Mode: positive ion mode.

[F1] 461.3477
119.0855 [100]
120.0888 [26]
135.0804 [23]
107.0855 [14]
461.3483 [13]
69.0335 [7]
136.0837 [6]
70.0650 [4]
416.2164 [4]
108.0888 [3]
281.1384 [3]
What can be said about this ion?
Tentative composition C26H45N4O3+. This scan alone may not settle the call. (p = 0.81). RT = 405 s.
Peak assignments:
  m/z 69.0335 C4H5O+
  m/z 70.0650 C4H8N+
  m/z 107.0855 C8H11+
  m/z 119.0855 C9H11+
  m/z 135.0804 C9H11O+
  m/z 461.3483 C26H45N4O3+ (precursor)

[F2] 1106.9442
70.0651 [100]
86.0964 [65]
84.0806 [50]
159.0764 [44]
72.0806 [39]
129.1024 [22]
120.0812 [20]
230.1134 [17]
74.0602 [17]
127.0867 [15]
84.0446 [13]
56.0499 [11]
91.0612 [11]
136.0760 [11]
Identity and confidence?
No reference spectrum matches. No formula scored well. By mass alone: 159.0764 C6H11N2O3+, 136.0760 C8H10NO+, 129.1024 C6H13N2O+, 127.0867 C6H11N2O+, 120.0812 C8H10N+, 86.0964 C5H12N+, 84.0806 C5H10N+, 84.0446 C4H6NO+, 74.0602 C3H8NO+, 72.0806 C4H10N+, 70.0651 C4H8N+, 56.0499 C3H6N+. RT = 314 s

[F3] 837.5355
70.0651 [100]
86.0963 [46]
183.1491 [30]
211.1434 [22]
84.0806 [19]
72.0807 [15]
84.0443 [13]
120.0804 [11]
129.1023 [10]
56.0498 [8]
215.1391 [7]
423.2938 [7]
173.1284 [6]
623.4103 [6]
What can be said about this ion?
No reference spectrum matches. No formula scored well. By mass alone: 173.1284 C8H17N2O2+, 129.1023 C6H13N2O+, 120.0804 C8H10N+, 86.0963 C5H12N+, 84.0806 C5H10N+, 84.0443 C4H6NO+, 72.0807 C4H10N+, 70.0651 C4H8N+, 56.0498 C3H6N+. RT = 306 s

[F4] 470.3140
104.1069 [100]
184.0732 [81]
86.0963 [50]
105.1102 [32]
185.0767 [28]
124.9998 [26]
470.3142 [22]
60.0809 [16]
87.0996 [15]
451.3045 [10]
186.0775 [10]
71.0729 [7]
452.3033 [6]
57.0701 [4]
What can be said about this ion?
Tentative composition C22H47NO7P+. The selected precursor is its M+2 isotope peak. (p = 0.83). RT = 418 s

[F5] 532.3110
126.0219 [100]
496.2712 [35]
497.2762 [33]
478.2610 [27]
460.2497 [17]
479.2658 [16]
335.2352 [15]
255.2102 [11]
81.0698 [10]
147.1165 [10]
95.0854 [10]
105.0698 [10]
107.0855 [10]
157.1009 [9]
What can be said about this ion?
Ion C26H47N2O7S+, likely [M+NH4]+ of C26H43NO7S; structure open. The selected precursor is its M+1 isotope peak. (p = 0.87). RT = 314 s

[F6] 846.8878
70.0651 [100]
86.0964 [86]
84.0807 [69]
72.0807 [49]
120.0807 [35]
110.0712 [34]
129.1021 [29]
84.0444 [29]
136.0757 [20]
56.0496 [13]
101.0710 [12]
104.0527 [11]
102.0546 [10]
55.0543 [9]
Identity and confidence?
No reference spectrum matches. No formula scored well. By mass alone: 136.0757 C8H10NO+, 129.1021 C6H13N2O+, 120.0807 C8H10N+, 110.0712 C5H8N3+, 102.0546 C4H8NO2+, 101.0710 C4H9N2O+, 86.0964 C5H12N+, 84.0807 C5H10N+, 84.0444 C4H6NO+, 72.0807 C4H10N+, 70.0651 C4H8N+, 56.0496 C3H6N+, 55.0543 C4H7+. RT = 297 s

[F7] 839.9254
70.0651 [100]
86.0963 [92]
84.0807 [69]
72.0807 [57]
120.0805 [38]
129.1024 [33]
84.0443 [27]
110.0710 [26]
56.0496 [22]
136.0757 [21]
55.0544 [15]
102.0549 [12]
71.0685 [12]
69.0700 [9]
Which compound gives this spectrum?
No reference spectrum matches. No formula scored well. By mass alone: 136.0757 C8H10NO+, 129.1024 C6H13N2O+, 120.0805 C8H10N+, 110.0710 C5H8N3+, 102.0549 C4H8NO2+, 86.0963 C5H12N+, 84.0807 C5H10N+, 84.0443 C4H6NO+, 72.0807 C4H10N+, 70.0651 C4H8N+, 69.0700 C5H9+, 56.0496 C3H6N+, 55.0544 C4H7+. RT = 297 s

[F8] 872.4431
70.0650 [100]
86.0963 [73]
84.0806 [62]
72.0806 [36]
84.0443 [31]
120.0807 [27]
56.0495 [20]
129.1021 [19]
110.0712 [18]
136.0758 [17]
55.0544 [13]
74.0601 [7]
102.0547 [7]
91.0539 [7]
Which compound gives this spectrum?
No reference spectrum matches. No formula scored well. By mass alone: 136.0758 C8H10NO+, 129.1021 C6H13N2O+, 120.0807 C8H10N+, 110.0712 C5H8N3+, 102.0547 C4H8NO2+, 91.0539 C7H7+, 86.0963 C5H12N+, 84.0806 C5H10N+, 84.0443 C4H6NO+, 74.0601 C3H8NO+, 72.0806 C4H10N+, 70.0650 C4H8N+, 56.0495 C3H6N+, 55.0544 C4H7+. RT = 302 s

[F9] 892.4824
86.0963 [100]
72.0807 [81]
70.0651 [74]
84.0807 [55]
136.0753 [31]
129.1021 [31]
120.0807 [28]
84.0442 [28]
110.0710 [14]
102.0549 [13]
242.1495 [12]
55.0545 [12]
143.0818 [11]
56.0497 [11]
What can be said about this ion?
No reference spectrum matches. No formula scored well. By mass alone: 143.0818 C6H11N2O2+, 136.0753 C8H10NO+, 129.1021 C6H13N2O+, 120.0807 C8H10N+, 110.0710 C5H8N3+, 102.0549 C4H8NO2+, 86.0963 C5H12N+, 84.0807 C5H10N+, 84.0442 C4H6NO+, 72.0807 C4H10N+, 70.0651 C4H8N+, 56.0497 C3H6N+, 55.0545 C4H7+. RT = 315 s

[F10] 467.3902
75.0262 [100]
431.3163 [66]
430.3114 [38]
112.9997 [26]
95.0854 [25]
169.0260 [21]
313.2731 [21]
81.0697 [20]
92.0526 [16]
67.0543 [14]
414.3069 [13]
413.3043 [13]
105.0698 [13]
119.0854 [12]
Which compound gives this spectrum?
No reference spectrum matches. No formula scored well. By mass alone: 119.0854 C9H11+, 105.0698 C8H9+, 95.0854 C7H11+, 81.0697 C6H9+, 67.0543 C5H7+. RT = 426 s

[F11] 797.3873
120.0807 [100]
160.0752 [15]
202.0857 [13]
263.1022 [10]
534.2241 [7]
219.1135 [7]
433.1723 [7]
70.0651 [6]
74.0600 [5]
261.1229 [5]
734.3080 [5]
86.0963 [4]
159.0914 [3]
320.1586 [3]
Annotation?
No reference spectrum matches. No formula scored well. By mass alone: 120.0807 C8H10N+, 74.0600 C3H8NO+, 70.0651 C4H8N+. RT = 310 s

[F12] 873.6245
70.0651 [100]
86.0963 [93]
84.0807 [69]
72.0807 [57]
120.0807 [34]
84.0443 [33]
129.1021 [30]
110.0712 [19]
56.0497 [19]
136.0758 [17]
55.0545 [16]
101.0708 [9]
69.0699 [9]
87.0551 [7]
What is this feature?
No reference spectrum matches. No formula scored well. By mass alone: 136.0758 C8H10NO+, 129.1021 C6H13N2O+, 120.0807 C8H10N+, 110.0712 C5H8N3+, 101.0708 C4H9N2O+, 87.0551 C3H7N2O+, 86.0963 C5H12N+, 84.0807 C5H10N+, 84.0443 C4H6NO+, 72.0807 C4H10N+, 70.0651 C4H8N+, 69.0699 C5H9+, 56.0497 C3H6N+, 55.0545 C4H7+. RT = 298 s

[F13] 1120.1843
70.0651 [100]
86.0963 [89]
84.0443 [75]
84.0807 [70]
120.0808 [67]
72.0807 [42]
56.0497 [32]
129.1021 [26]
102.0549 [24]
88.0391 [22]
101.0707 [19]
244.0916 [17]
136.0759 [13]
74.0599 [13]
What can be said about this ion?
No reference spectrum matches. No formula scored well. By mass alone: 136.0759 C8H10NO+, 129.1021 C6H13N2O+, 120.0808 C8H10N+, 102.0549 C4H8NO2+, 101.0707 C4H9N2O+, 88.0391 C3H6NO2+, 86.0963 C5H12N+, 84.0807 C5H10N+, 84.0443 C4H6NO+, 74.0599 C3H8NO+, 72.0807 C4H10N+, 70.0651 C4H8N+, 56.0497 C3H6N+. RT = 311 s

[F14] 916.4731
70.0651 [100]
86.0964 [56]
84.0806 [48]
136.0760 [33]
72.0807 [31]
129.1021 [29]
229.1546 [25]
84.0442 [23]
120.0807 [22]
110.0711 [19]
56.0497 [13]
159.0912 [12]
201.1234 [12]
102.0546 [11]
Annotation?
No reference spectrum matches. No formula scored well. By mass alone: 159.0912 C10H11N2+, 136.0760 C8H10NO+, 129.1021 C6H13N2O+, 120.0807 C8H10N+, 110.0711 C5H8N3+, 102.0546 C4H8NO2+, 86.0964 C5H12N+, 84.0806 C5H10N+, 84.0442 C4H6NO+, 72.0807 C4H10N+, 70.0651 C4H8N+, 56.0497 C3H6N+. RT = 306 s

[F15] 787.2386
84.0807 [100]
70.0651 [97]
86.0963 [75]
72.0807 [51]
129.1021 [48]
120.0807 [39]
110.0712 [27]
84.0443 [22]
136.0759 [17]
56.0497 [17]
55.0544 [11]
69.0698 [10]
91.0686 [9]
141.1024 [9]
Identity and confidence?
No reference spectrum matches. No formula scored well. By mass alone: 141.1024 C7H13N2O+, 136.0759 C8H10NO+, 129.1021 C6H13N2O+, 120.0807 C8H10N+, 110.0712 C5H8N3+, 86.0963 C5H12N+, 84.0807 C5H10N+, 84.0443 C4H6NO+, 72.0807 C4H10N+, 70.0651 C4H8N+, 69.0698 C5H9+, 56.0497 C3H6N+, 55.0544 C4H7+. RT = 296 s

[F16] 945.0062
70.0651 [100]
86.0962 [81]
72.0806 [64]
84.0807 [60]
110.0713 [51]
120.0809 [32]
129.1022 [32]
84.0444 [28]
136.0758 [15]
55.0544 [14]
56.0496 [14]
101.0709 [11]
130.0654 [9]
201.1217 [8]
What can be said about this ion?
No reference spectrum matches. No formula scored well. By mass alone: 136.0758 C8H10NO+, 130.0654 C9H8N+, 129.1022 C6H13N2O+, 120.0809 C8H10N+, 110.0713 C5H8N3+, 101.0709 C4H9N2O+, 86.0962 C5H12N+, 84.0807 C5H10N+, 84.0444 C4H6NO+, 72.0806 C4H10N+, 70.0651 C4H8N+, 56.0496 C3H6N+, 55.0544 C4H7+. RT = 297 s

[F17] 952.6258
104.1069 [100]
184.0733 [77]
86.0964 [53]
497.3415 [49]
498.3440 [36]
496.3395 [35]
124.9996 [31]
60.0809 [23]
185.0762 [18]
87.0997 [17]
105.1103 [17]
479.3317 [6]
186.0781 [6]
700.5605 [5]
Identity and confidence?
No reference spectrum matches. No formula scored well. By mass alone: 104.1069 C5H14NO+, 86.0964 C5H12N+, 60.0809 C3H10N+. RT = 456 s

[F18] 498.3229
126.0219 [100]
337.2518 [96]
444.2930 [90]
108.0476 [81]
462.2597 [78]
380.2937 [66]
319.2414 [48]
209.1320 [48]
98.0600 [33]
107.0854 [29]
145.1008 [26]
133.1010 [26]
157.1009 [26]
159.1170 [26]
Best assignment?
Tentative composition C27H48NO5S+. (p = 0.89). RT = 335 s.
Peak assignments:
  m/z 98.0600 C5H8NO+
  m/z 107.0854 C8H11+
  m/z 108.0476 C3H10NOS+
  m/z 126.0219 C2H8NO3S+
  m/z 133.1010 C10H13+
  m/z 145.1008 C11H13+
  m/z 157.1009 C12H13+
  m/z 159.1170 C12H15+
  m/z 209.1320 C16H17+
  m/z 319.2414 C24H31+
  m/z 337.2518 C24H33O+
  m/z 380.2937 C26H38NO+
  m/z 444.2930 C27H42NO2S+ loss of 3 H2O

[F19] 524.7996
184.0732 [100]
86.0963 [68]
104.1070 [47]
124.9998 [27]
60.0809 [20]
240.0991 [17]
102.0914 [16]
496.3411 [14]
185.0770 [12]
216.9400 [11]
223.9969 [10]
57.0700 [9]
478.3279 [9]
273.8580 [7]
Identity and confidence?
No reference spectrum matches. No formula scored well. By mass alone: 104.1070 C5H14NO+, 102.0914 C5H12NO+, 86.0963 C5H12N+, 60.0809 C3H10N+, 57.0700 C4H9+. RT = 449 s

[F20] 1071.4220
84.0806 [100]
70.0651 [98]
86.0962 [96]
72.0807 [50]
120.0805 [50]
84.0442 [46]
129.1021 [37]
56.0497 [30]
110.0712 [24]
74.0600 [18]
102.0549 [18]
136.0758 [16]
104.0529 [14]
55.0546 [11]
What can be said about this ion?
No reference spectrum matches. No formula scored well. By mass alone: 136.0758 C8H10NO+, 129.1021 C6H13N2O+, 120.0805 C8H10N+, 110.0712 C5H8N3+, 102.0549 C4H8NO2+, 86.0962 C5H12N+, 84.0806 C5H10N+, 84.0442 C4H6NO+, 74.0600 C3H8NO+, 72.0807 C4H10N+, 70.0651 C4H8N+, 56.0497 C3H6N+, 55.0546 C4H7+. RT = 319 s

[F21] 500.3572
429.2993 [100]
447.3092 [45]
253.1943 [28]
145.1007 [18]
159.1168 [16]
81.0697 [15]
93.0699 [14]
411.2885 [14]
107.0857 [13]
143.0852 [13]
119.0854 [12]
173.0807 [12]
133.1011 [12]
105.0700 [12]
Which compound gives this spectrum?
[M+NH4]+ of C27H46O7; a weak lead is CC(CCC(=O)C(O)C(O)CO)C1CCC2C3C(O)CC4CC(O)CCC4(C)C3CC(O)C12C or something close to it. Likely class: Steroids and steroid derivatives. (p = 0.52). RT = 342 s.
Peak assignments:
  m/z 81.0697 C6H9+
  m/z 93.0699 C7H9+
  m/z 105.0700 C8H9+
  m/z 107.0857 C8H11+
  m/z 119.0854 C9H11+
  m/z 133.1011 C10H13+
  m/z 143.0852 C11H11+
  m/z 145.1007 C11H13+
  m/z 159.1168 C12H15+
  m/z 173.0807 C8H13O4+
  m/z 253.1943 C19H25+
  m/z 411.2885 C27H39O3+ loss of H11NO4
  m/z 429.2993 C27H41O4+ loss of H9NO3
  m/z 447.3092 C27H43O5+ loss of 2 H2O + NH3

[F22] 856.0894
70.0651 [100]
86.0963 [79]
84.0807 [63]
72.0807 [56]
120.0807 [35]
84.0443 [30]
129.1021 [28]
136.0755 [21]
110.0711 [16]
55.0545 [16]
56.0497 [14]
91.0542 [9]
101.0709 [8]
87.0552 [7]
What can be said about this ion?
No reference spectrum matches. No formula scored well. By mass alone: 136.0755 C8H10NO+, 129.1021 C6H13N2O+, 120.0807 C8H10N+, 110.0711 C5H8N3+, 101.0709 C4H9N2O+, 91.0542 C7H7+, 87.0552 C3H7N2O+, 86.0963 C5H12N+, 84.0807 C5H10N+, 84.0443 C4H6NO+, 72.0807 C4H10N+, 70.0651 C4H8N+, 56.0497 C3H6N+, 55.0545 C4H7+. RT = 297 s

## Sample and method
Species: Mus musculus
MS platform: Q Exactive
Extract: 70% methanol
Material: duodenum
Genotype: Baat knockout
Title: BAAT knockout mouse metabolome
